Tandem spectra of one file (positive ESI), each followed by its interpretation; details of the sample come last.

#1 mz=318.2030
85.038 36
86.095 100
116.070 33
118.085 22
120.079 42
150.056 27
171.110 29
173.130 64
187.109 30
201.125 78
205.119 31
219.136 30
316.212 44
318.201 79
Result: Ion formula probably C14H28N3O5+. A better scan would help confirm this. RT 140 s.

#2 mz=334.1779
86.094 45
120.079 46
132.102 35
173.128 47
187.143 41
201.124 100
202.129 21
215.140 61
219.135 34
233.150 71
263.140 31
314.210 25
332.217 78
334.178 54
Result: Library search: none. No confident formula. Low-mass fragments fit 132.102 C6H14NO2+. RT 142 s.

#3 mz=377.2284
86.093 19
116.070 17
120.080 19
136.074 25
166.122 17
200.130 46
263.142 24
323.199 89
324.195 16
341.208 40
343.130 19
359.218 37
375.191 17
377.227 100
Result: Ion formula probably C17H33N2O7+. A better scan would help confirm this. RT 140 s.

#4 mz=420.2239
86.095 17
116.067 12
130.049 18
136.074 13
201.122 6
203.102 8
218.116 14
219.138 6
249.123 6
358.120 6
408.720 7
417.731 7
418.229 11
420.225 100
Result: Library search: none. No confident formula. Low-mass fragments fit 130.049 C5H8NO3+. RT 135 s.

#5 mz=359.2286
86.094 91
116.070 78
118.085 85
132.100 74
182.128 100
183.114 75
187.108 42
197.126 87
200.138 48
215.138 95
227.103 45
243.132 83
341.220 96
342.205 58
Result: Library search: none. No confident formula. Low-mass fragments fit 118.085 C5H12NO2+, 116.070 C5H10NO2+. RT 132 s.

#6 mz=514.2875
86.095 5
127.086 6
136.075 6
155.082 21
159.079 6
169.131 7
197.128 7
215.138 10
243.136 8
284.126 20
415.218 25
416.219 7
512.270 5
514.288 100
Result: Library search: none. No confident formula. Low-mass fragments fit 136.075 C8H10NO+. Possible markers: 136.075 (tyrosine immonium). RT 145 s.

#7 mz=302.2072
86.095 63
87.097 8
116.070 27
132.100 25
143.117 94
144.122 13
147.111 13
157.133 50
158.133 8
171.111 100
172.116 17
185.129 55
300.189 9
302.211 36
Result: Likely formula C14H27N3O4 ([M+H]+, ion C14H28N3O4+). A better scan would help confirm this. Confidence 0.91. RT 136 s.
Peak assignments: 116.070 C5H10NO2+ (C9H18N2O2 lost); 143.117 C7H15N2O+ (C7H13NO3 lost); 147.111 C6H15N2O2+ (C8H13NO2 lost); 157.133 C8H17N2O+ (C6H11NO3 lost); 171.111 C8H15N2O2+ (C6H13NO2 lost)

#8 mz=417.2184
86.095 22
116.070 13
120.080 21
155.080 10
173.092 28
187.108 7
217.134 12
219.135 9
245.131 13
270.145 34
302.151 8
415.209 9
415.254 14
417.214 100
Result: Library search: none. No confident formula. Low-mass fragments fit 120.080 C8H10N+, 116.070 C5H10NO2+, 86.095 C5H12N+. Possible markers: 120.080 (phenylalanine immonium), 86.095 (leucine or isoleucine immonium). RT 147 s.

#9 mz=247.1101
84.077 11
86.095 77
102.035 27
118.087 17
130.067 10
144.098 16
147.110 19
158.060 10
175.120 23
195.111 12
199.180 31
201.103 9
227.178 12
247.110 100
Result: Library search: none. No confident formula. Precursor loses CH2O2 to 201.103. RT 127 s.

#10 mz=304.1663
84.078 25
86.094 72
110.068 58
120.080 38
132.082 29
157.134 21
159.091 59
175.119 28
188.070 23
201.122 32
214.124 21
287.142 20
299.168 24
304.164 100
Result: Ion formula probably C16H22N3O3+. RT 146 s.

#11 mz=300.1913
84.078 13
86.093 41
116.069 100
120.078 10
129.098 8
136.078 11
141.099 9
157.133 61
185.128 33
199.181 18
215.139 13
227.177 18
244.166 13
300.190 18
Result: Ion formula probably C14H26N3O4+. RT 131 s.

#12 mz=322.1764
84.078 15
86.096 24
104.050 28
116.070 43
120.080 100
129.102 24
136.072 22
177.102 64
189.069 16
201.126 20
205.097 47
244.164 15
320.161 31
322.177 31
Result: [M+H]+ of C16H23N3O4; a weak lead is Gly-Phe-Val, CC(C)C(NC(=O)C(Cc1ccccc1)NC(=O)CN)C(=O)O or something close to it. Confidence 0.52. RT 147 s.
Peak assignments: 86.096 C5H12N+; 116.070 C5H10NO2+; 120.080 C8H10N+; 129.102 C6H13N2O+ (C10H11NO3 lost); 177.102 C10H13N2O+ (C6H11NO3 lost); 189.069 C15H9+ (CH15N3O4 lost); 201.126 C14H17O+ (C2H7N3O3 lost); 205.097 C11H13N2O2+ (C5H11NO2 lost); 322.177 C16H24N3O4+ (precursor)
Ranked candidates for C16H23N3O4 [M+H]+: 0.52 Gly-Phe-Val, CC(C)C(NC(=O)C(Cc1ccccc1)NC(=O)CN)C(=O)O; 0.48 none of these

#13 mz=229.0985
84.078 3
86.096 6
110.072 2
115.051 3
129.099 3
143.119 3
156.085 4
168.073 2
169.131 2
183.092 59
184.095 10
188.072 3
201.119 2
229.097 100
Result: Ion formula probably C13H13N2O2+. A better scan would help confirm this. RT 140 s.

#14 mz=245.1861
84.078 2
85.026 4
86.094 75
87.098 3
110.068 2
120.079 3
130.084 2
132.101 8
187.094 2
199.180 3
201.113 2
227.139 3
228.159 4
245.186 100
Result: Composition C12H25N2O3+; not identified further. A better scan would help confirm this. RT 132 s.

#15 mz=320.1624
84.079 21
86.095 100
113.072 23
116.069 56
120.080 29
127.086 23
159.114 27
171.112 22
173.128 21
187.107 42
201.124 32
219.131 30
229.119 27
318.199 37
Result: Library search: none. No confident formula. Low-mass fragments fit 127.086 C6H11N2O+, 120.080 C8H10N+. Possible markers: 120.080 (phenylalanine immonium). RT 142 s.

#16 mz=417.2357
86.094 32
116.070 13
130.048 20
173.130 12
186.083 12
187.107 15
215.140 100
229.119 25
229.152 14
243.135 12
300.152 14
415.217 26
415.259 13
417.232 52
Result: Likely formula C18H32N4O7 ([M+H]+, ion C18H33N4O7+). RT 133 s.

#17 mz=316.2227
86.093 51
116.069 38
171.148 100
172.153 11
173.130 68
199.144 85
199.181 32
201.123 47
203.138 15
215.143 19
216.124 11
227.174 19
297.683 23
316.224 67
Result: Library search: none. No confident formula. Low-mass fragments fit 171.148 C9H19N2O+. RT 131 s.

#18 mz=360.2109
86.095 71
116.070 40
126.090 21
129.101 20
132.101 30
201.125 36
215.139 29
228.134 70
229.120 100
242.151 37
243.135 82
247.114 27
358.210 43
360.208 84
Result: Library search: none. No confident formula. Low-mass fragments fit 116.070 C5H10NO2+. RT 142 s.

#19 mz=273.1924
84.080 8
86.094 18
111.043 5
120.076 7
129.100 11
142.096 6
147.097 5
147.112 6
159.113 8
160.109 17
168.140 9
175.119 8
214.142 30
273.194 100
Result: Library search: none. No confident formula. Low-mass fragments fit 147.112 C6H15N2O2+, 84.080 C5H10N+. Possible markers: 84.080 (lysine or pipecolate immonium). RT 138 s.

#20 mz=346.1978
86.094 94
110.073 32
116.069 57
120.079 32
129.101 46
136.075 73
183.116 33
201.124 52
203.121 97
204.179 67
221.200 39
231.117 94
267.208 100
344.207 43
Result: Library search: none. No confident formula. Low-mass fragments fit 136.075 C8H10NO+, 120.079 C8H10N+. Possible markers: 136.075 (tyrosine immonium), 120.079 (phenylalanine immonium). RT 143 s.

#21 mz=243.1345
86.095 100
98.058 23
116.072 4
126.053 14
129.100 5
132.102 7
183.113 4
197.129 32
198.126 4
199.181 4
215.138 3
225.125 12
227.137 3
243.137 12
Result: Ion formula probably C11H19N2O4+. A better scan would help confirm this. Some main peaks are unassigned, so the spectrum may be mixed. RT 129 s.

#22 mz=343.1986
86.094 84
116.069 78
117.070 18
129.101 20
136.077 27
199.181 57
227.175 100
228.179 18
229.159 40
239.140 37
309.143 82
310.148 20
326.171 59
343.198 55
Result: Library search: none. No confident formula. Low-mass fragments fit 116.069 C5H10NO2+. RT 145 s.

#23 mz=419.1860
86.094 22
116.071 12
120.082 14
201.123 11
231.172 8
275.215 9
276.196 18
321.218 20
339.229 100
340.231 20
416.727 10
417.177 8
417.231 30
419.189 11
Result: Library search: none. No confident formula. Low-mass fragments fit 116.071 C5H10NO2+. RT 144 s.

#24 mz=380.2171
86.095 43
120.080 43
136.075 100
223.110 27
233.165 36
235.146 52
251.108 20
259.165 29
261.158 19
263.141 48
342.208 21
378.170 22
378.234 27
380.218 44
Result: Ion formula probably C19H30N3O5+. A better scan would help confirm this. Confidence 0.80. RT 142 s.
Peak assignments: 86.095 C5H12N+; 120.080 C8H10N+; 136.075 C8H10NO+; 223.110 C16H15O+ (C3H15N3O4 lost); 233.165 C14H21N2O+ (C5H9NO4 lost); 261.158 C15H21N2O2+ (C4H9NO3 lost); 263.141 C17H17N3+•; 380.218 C19H30N3O5+ (precursor)
Ranked candidates for C19H29N3O5 [M+H]+: 0.05 Leu-Phe-Thr, CC(C)CC(N)C(=O)NC(Cc1ccccc1)C(=O)NC(C(=O)O)C(C)O; 0.05 Phe-Ile-Thr, CCC(C)C(NC(=O)C(N)Cc1ccccc1)C(=O)NC(C(=O)O)C(C)O; 0.04 Phe-Leu-Thr, CC(C)CC(NC(=O)C(N)Cc1ccccc1)C(=O)NC(C(=O)O)C(C)O; 0.03 Ile-Phe-Thr, CCC(C)C(N)C(=O)NC(Cc1ccccc1)C(=O)NC(C(=O)O)C(C)O; 0.83 none of these

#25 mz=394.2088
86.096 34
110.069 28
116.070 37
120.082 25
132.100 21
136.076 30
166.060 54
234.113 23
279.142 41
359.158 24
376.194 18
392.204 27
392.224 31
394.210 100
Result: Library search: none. No confident formula. Low-mass fragments fit 116.070 C5H10NO2+, 86.096 C5H12N+. Possible markers: 86.096 (leucine or isoleucine immonium). RT 148 s.

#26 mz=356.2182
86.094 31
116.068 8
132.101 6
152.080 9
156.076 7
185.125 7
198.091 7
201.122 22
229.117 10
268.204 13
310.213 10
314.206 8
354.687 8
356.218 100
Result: Ion formula probably C17H30N3O5+. A better scan would help confirm this. RT 147 s.

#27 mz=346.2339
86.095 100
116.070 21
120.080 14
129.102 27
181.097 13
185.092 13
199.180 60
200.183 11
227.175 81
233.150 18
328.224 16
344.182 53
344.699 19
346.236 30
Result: Composition C16H32N3O5+; not identified further. A better scan would help confirm this. RT 128 s.

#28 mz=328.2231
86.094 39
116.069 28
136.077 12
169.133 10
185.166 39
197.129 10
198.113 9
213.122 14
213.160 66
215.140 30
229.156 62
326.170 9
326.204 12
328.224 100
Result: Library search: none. No confident formula. Low-mass fragments fit 169.133 C9H17N2O+, 116.069 C5H10NO2+. RT 143 s.

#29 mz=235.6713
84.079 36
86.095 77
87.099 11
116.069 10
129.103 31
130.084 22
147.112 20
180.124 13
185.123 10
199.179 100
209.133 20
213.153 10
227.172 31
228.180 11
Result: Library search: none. No confident formula. RT 128 s.

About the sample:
Organism or sample type: Mus musculus
Mass spectrometer: maXis
Preparation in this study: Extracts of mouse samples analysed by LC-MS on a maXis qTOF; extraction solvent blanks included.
Genotype: Iga knockout
Model: MUP-uPA
Study: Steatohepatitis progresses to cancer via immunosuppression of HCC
Keywords: HCC, NAFLD, NASH
